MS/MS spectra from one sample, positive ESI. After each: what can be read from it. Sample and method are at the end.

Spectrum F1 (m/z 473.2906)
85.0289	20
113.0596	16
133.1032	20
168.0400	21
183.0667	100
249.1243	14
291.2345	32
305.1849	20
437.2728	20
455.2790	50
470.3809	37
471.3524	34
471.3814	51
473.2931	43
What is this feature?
Best ion formula, uncertain: C28H41O6+. (p = 0.51). It comes off at 9.0 min.
Fragment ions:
- m/z 473.2931 C28H41O6+ (precursor)
- m/z 455.2790 C28H39O5+
- m/z 437.2728 C28H37O4+
- m/z 291.2345 C19H31O2+
- m/z 183.0667 C9H11O4+
- m/z 133.1032 C10H13+
- m/z 113.0596 C6H9O2+
- m/z 85.0289 C4H5O2+

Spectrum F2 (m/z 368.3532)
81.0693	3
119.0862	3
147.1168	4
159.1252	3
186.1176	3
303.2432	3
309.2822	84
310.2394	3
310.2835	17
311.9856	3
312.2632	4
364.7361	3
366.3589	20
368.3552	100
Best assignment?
Ion C23H46NO2+, likely [M]+ of C23H46NO2; structure open. A better scan would help confirm this. (p = 0.72). It comes off at 9.1 min.
Fragment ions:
- m/z 368.3552 C23H46NO2+ (precursor)
- m/z 309.2822 C20H37O2+
- m/z 147.1168 C11H15+

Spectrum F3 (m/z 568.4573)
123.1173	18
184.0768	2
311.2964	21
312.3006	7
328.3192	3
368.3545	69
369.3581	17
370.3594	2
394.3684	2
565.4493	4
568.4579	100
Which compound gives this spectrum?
Ion C33H62NO6+, likely [M+H]+ of C33H61NO6; structure open. (p = 0.84). It comes off at 10.0 min.
Fragment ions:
- m/z 568.4579 C33H62NO6+ (precursor)
- m/z 368.3545 C23H46NO2+
- m/z 311.2964 C20H39O2+
- m/z 123.1173 C9H15+
Possible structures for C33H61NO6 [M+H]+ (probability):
- CCCCCCCCCCCCCCCCCC(=O)OCCN1C(C)(C)CC(OC(=O)CCC(=O)O)CC1(C)C (in silico) 21%
- something else 79%

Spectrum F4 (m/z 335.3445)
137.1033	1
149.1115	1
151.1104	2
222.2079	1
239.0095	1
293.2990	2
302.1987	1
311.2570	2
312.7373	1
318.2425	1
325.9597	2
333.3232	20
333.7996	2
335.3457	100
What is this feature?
No confident match or formula. It comes off at 9.2 min.

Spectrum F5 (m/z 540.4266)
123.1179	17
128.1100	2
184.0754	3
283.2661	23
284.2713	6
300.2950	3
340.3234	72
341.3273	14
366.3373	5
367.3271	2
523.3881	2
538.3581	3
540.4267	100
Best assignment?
Ion C31H58NO6+, likely [M+H]+ of C31H57NO6; structure open. (p = 0.79). It comes off at 9.1 min.
Fragment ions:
- m/z 540.4267 C31H58NO6+ (precursor)
- m/z 366.3373 C23H44NO2+
- m/z 340.3234 C21H42NO2+
- m/z 300.2950 C18H38NO2+
- m/z 283.2661 C18H35O2+
- m/z 123.1179 C9H15+
Possible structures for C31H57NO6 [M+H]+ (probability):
- CCCCCCCCCCCCCCCC(=O)OCCN1C(C)(C)CC(OC(=O)CCC(=O)O)CC1(C)C (in silico) 23%
- something else 77%

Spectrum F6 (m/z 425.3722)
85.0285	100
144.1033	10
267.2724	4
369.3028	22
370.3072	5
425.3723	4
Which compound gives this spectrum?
Formula candidates: C25H49N2O3+ 0.28. It comes off at 9.3 min.

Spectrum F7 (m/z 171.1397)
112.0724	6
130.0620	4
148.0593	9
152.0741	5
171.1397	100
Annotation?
Best ion formula, uncertain: C10H19O2+. It comes off at 10.0 min.

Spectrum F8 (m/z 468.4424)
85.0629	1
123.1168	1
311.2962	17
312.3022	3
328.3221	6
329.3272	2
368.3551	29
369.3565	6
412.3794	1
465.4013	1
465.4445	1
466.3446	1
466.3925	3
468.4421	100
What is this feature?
Tentatively CCCCCCCCCCCCCCCCCC(=O)OCCN1C(C)(C)CC(O)CC1(C)C or a related isomer (C29H57NO3, [M+H]+). (p = 0.52). It comes off at 9.9 min.
Fragment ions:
- m/z 468.4421 C29H58NO3+ (precursor)
- m/z 368.3551 C23H46NO2+
- m/z 328.3221 C20H42NO2+
- m/z 311.2962 C20H39O2+
- m/z 123.1168 C9H15+
Possible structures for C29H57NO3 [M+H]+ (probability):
- CCCCCCCCCCCCCCCCCC(=O)OCCN1C(C)(C)CC(O)CC1(C)C 36%
- something else 64%

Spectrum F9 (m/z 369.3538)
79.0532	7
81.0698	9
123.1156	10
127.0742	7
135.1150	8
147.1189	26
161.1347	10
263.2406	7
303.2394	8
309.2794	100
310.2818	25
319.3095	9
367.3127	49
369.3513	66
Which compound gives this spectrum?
Unassigned. It comes off at 9.2 min.

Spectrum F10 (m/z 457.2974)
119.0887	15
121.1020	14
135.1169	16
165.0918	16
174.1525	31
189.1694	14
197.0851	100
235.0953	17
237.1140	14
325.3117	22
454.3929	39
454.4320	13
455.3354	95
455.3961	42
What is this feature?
No confident match or formula. It comes off at 10.0 min.

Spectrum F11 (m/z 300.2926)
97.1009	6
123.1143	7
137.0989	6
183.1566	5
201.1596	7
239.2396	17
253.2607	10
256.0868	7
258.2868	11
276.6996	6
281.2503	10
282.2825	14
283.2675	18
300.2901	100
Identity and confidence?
Tentatively Palmitoylethanolamide, CCCCCCCCCCCCCCCC(=O)NCCO or a related isomer (C18H37NO2, [M+H]+). It comes off at 9.0 min.

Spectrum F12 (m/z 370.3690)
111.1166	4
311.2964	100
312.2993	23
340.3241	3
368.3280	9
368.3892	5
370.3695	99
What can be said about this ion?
Best ion formula, uncertain: C23H48NO2+. (p = 0.75). It comes off at 10.1 min.
Fragment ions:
- m/z 370.3695 C23H48NO2+ (precursor)
- m/z 311.2964 C20H39O2+
- m/z 111.1166 C8H15+

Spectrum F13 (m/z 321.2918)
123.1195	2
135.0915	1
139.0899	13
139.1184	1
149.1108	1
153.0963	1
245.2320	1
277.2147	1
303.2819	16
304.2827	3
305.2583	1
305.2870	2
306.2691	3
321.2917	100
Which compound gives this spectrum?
Mass differences fit H2O to 303.2819. Small ions: 123.1195 C9H15+. It comes off at 10.0 min.

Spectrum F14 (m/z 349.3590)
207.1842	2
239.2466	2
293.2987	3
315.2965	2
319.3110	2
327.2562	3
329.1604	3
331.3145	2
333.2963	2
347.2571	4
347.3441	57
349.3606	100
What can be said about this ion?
Formula candidates: C23H45N2+ 0.42. It comes off at 9.5 min.

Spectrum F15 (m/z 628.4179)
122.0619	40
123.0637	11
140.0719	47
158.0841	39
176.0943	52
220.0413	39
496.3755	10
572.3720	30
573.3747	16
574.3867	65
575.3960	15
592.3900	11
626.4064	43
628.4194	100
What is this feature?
Mass differences fit 3 H2O to 574.3867, C5H8O4 to 496.3755. It comes off at 9.4 min.

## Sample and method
Organism: Mus musculus
MS platform: maXis
Preparation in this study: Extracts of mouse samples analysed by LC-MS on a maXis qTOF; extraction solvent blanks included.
Sample: genotype: Cd8a knockout; model: MUP-uPA
Data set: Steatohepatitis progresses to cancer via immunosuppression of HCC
